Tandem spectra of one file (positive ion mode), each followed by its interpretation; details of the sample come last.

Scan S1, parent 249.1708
ABUNDANT (over 40%): m/z 231.160 [C12H23O4+] 157.124 [C9H17O2+]
LESS ABUNDANT (10 to 40%): m/z 139.110 [C9H15O+] 97.063 [C6H9O+]
LOW ABUNDANCE (up to 10%): m/z 95.086 [C7H11+] 115.113 [C7H15O+] 232.161 175.132 [C9H19O3+] 121.095 124.080 97.102 [C7H13+] 197.049 158.121 230.149 197.123 178.980 247.070 111.121 196.998 204.093 169.097 207.062 187.131 197.097
Result: Best ion formula, uncertain: C12H25O5+. Retention time: 3.0 min.

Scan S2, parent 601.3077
ABUNDANT (over 40%): m/z 601.311 [precursor]
LESS ABUNDANT (10 to 40%): m/z 175.134 [C9H19O3+] 365.138 259.033 315.102 389.254 117.089 244.181 233.068 [C9H13O7+]
LOW ABUNDANCE (up to 10%): m/z 527.217 315.080 186.133 471.182 233.174 [C12H25O4+] 599.384 505.345 [C28H50NaO6+] 447.224 213.033 599.488 563.370 581.459 217.089 157.124 [C9H17O2+] 413.325 157.098 186.103 261.113 545.235 429.291 293.207 [C16H30NaO3+] 237.198 245.167 367.291 582.487 77.060 [C3H9O2+] 291.218 [C15H31O5+]
Result: Best ion formula, uncertain: C28H51NaO10P+. This scan alone may not settle the call. Retention time: 7.6 min.

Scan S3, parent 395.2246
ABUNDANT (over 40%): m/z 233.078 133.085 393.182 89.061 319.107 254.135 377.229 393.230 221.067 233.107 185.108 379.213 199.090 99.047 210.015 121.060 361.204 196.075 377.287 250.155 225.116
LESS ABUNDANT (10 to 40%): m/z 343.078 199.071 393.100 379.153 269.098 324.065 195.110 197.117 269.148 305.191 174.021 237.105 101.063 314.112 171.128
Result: Best ion formula, uncertain: C17H32N4NaO5+. The call may need more than this one scan. Retention time: 3.2 min.

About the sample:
Source: Homo sapiens
Instrument: maXis
Run details: method: reverse phase C18, positive ESI, maXis II; treatment: decomposition of donor body outdoors; material: skin swab; clinical group: deceased; extract: 80% methanol
Title: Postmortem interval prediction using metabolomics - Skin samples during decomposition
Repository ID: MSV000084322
